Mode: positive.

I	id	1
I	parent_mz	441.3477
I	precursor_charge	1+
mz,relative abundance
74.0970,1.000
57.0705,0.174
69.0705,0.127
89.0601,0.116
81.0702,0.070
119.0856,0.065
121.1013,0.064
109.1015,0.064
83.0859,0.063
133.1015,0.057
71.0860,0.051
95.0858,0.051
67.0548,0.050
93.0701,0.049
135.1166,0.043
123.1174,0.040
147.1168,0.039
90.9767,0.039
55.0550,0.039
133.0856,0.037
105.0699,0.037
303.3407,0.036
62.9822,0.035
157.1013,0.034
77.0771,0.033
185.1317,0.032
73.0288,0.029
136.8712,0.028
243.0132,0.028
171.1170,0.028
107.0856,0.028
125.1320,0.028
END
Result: Small ions: 133.1015 C10H13+, 121.1013 C9H13+, 119.0856 C9H11+, 109.1015 C8H13+, 95.0858 C7H11+, 89.0601 C4H9O2+, 83.0859 C6H11+, 81.0702 C6H9+, 71.0860 C5H11+. Retention 565 s.

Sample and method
Source given for the study: environmental samples
Instrument: Q Exactive HF
Preparation in this study: Soil extracts analysed by LC-MS/MS on a Q Exactive HF in positive mode.
Setting: forest
Method: positive mode LC-MS/MS, Q Exactive HF
Material: forest soil
Project: Tuebingen Forest Soil Meta-Metabolome
Tags: Soil, Meta-Metabolome
